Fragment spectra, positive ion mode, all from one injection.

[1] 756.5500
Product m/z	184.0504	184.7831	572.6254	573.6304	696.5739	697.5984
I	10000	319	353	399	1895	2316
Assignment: Candidate ion formulas, none certain: C42H79NO8P+ (score 0.38, explains 55%). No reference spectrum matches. RT 3275 s.

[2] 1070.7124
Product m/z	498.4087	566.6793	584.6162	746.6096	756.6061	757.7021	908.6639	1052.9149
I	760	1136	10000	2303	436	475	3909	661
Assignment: Precursor loses C6H10O5 to 908.6639, C12H20O10 to 746.6096. No confident formula. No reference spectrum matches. RT 3196 s.

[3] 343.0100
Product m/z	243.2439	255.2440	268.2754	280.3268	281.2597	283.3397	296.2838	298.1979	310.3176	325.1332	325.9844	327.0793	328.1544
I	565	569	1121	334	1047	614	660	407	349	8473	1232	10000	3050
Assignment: Likely inorganic or metal-containing ion. A better scan would help confirm this. Confidence 0.78. RT 3119 s.

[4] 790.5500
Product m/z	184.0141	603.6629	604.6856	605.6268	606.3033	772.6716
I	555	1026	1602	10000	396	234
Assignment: Ion formula probably C42H79NO10P+. The selected precursor is its M+2 isotope peak. RT 3115 s.

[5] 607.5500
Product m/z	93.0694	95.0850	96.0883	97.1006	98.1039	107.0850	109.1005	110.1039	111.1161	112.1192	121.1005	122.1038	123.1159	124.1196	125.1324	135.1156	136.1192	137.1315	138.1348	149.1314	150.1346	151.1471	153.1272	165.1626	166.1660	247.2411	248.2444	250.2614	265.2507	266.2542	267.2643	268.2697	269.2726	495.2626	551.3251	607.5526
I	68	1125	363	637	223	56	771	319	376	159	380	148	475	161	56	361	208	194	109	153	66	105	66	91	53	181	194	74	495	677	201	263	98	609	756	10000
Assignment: Fragments with one fitting formula: 165.1626 C12H21+, 153.1272 C10H17O+, 151.1471 C11H19+, 149.1314 C11H17+, 137.1315 C10H17+, 135.1156 C10H15+, 123.1159 C9H15+, 121.1005 C9H13+, 111.1161 C8H15+, 109.1005 C8H13+, 97.1006 C7H13+, 95.0850 C7H11+, 93.0694 C7H9+. No confident formula. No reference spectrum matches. RT 3312 s.

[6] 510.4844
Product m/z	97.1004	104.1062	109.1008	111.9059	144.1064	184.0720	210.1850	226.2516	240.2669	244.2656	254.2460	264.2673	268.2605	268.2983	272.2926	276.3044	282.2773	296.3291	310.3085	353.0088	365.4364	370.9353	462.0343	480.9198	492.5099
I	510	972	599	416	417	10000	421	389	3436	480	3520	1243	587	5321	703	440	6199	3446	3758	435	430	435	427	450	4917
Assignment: Fragments with one fitting formula: 109.1008 C8H13+, 104.1062 C5H14NO+, 97.1004 C7H13+. No confident formula. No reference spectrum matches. RT 3238 s.

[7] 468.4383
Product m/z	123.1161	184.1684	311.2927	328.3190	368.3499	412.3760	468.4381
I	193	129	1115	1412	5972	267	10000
ann	-	-	C20H39O2+	C20H42NO2+	C23H46NO2+	C25H50NO3+	C29H58NO3+ (precursor)
Assignment: Likely CCCCCCCCCCCCCCCCCC(=O)OCCN1C(C)(C)CC(O)CC1(C)C or a close isomer (C29H57NO3, [M+H]+). Class: Fatty Acyls. Confidence 0.74. RT 3177 s.
Structure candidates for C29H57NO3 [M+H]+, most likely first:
  CCCCCCCCCCCCCCCCCC(=O)OCCN1C(C)(C)CC(O)CC1(C)C: 0.74
  other: 0.26

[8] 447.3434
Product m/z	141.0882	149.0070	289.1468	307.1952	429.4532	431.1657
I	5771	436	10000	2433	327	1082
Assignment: Ion formula probably C28H47O4+. Some main peaks are unassigned, so the spectrum may be mixed. RT 3315 s.

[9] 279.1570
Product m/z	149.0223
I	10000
ann	C8H5O3+
Assignment: Likely formula C16H22O4 ([M+H]+, ion C16H23O4+). Class: Benzene and substituted derivatives. A better scan would help confirm this. Confidence 0.78. RT 3291 s.
Structure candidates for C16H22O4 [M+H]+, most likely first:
  Dibutyl phthalate, CCCCOC(=O)c1ccccc1C(=O)OCCCC: 0.31
  Diisobutyl phthalate, CC(C)COC(=O)c1ccccc1C(=O)OCC(C)C: 0.05
  Octyl hydrogen phthalate, CCCCCCCCOC(=O)c1ccccc1C(=O)O: 0.05
  other: 0.59

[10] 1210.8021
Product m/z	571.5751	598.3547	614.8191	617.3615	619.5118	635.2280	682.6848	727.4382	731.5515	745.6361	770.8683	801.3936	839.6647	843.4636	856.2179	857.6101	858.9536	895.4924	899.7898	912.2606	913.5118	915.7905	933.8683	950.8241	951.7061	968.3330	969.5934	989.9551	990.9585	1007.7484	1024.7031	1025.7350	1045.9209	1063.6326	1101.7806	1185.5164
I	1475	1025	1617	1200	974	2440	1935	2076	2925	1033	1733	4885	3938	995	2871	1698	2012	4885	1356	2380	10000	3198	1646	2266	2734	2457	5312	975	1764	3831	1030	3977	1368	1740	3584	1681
ann	-	-	-	-	-	-	-	-	-	-	-	-	-	-	-	-	-	C42H68N10NaO10+	-	-	C44H72N7NaO12+•	-	C58H109N8O+	-	-	-	-	-	-	-	-	-	-	-	-	-
Assignment: Ion formula probably C61H109N11NaO12+. A better scan would help confirm this. Confidence 0.73. RT 3287 s.
Structure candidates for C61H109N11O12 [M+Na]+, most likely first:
  Cyclosporin B, CC=CCC(C)C(O)C1C(=O)NC(C)C(=O)N(C)CC(=O)N(C)C(CC(C)C)C(=O)NC(C(C)C)C(=O)N(C)C(CC(C)C)C(=O)NC(C)C(=O)NC(C)C(=O)N(C)C(CC(C)C)C(=O)N(C)C(CC(C)C)C(=O)N(C)C(C(C)C)C(=O)N1C: 0.09
  Cyclosporin E, CC=CCC(C)C(O)C1C(=O)NC(CC)C(=O)N(C)CC(=O)N(C)C(CC(C)C)C(=O)NC(C(C)C)C(=O)N(C)C(CC(C)C)C(=O)NC(C)C(=O)NC(C)C(=O)N(C)C(CC(C)C)C(=O)N(C)C(CC(C)C)C(=O)NC(C(C)C)C(=O)N1C: 0.07
  CC=CCC(C)C(O)C1C(O)=NC(CC)C(=O)N(C)CC(=O)N(C)C(CC(C)C)C(O)=NC(C(C)C)C(O)=NC(CC(C)C)C(O)=NC(C)C(O)=NC(C)C(=O)N(C)C(CC(C)C)C(=O)N(C)C(CC(C)C)C(=O)N(C)C(C(C)C)C(=O)N1C: 0.05
  cyclosporin A metabolite M21, CC=CCC(C)C(O)C1C(=O)NC(CC)C(=O)N(C)CC(=O)NC(CC(C)C)C(=O)NC(C(C)C)C(=O)N(C)C(CC(C)C)C(=O)NC(C)C(=O)NC(C)C(=O)N(C)C(CC(C)C)C(=O)N(C)C(CC(C)C)C(=O)N(C)C(C(C)C)C(=O)N1C: 0.04
  other: 0.75

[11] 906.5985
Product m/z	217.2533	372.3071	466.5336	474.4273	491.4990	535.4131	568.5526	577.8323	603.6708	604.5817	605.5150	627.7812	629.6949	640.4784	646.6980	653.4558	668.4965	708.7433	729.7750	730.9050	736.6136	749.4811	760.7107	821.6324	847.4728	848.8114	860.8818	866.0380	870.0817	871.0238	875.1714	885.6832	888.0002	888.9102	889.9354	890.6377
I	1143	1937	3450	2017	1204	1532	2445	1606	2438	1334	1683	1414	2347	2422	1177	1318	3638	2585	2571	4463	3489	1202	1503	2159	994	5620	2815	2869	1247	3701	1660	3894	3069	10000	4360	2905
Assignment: Ion formula probably C47H89NO13P+. A better scan would help confirm this. Some main peaks are unassigned, so the spectrum may be mixed. RT 3208 s.

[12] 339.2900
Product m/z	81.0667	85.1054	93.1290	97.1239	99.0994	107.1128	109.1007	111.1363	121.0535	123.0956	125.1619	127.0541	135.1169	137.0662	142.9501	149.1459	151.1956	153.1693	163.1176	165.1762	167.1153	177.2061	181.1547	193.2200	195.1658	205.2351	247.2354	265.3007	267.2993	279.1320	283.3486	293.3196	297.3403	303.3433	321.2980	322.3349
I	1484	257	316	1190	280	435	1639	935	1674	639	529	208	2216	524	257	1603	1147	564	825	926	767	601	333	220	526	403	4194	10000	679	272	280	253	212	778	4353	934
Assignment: Fragments with one fitting formula: 135.1169 C10H15+, 109.1007 C8H13+. No confident formula. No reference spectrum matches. RT 3121 s.

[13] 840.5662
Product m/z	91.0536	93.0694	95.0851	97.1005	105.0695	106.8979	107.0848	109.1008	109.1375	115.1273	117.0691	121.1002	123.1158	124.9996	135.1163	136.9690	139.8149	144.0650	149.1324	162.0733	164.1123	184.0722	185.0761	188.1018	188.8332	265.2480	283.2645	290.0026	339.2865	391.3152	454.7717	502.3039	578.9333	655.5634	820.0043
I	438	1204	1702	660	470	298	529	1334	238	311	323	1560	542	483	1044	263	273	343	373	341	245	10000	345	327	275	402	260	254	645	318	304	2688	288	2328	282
ann	C7H7+	C7H9+	C7H11+	C7H13+	C8H9+	-	C8H11+	C8H13+	-	-	-	C9H13+	C9H15+	C2H6O4P+	C10H15+	-	-	-	-	-	-	C5H15NO4P+	-	-	-	-	-	-	C21H39O3+	-	-	C26H47O7P+•	-	C43H75O4+	-
Assignment: Likely the lipid PS 40:4 (C46H82NO10P, [M+H]+). Confidence 0.75. RT 3294 s.

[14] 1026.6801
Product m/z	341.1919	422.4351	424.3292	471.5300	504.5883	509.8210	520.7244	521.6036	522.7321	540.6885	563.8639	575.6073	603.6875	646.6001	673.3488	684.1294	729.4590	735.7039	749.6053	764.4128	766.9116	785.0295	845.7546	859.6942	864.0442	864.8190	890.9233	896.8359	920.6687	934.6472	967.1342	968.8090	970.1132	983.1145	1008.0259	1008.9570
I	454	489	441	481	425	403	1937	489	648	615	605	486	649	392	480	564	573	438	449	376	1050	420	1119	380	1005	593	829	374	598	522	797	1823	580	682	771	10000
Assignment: Ion formula probably C52H98NO18+. The selected precursor is its M+2 isotope peak. RT 3132 s.

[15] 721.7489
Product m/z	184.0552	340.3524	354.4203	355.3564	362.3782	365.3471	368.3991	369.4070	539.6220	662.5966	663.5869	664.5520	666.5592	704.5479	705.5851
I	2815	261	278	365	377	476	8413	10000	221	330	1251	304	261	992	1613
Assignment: Candidate ion formulas, none certain: C47H97N2O2+ (score 0.08, explains 37%). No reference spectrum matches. RT 3217 s.

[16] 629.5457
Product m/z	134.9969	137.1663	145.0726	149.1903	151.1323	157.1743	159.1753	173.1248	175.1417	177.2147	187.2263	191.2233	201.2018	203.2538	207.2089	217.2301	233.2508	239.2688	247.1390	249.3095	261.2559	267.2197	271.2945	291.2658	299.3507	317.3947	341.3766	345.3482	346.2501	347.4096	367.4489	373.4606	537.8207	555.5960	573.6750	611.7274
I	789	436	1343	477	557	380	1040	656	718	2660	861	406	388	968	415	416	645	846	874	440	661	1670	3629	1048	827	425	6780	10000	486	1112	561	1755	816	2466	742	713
ann	-	-	-	-	-	-	-	-	-	-	-	-	-	-	C15H27+	-	-	-	-	-	C19H33+	-	-	C20H35O+	-	-	C23H49O+	C25H45+	-	-	-	-	-	-	-	-
Assignment: Ion formula probably C41H73O4+. RT 3208 s.

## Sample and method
Organism: Homo sapiens
Acquired on: LTQ Orbitrap Velos
Extract: MPLEx chloroform/methanol, lipid phase
Method: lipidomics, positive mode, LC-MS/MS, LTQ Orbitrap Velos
Material: primary human airway epithelial cells
Treatment: icMERS-CoV infection
Time: 48 h
Project: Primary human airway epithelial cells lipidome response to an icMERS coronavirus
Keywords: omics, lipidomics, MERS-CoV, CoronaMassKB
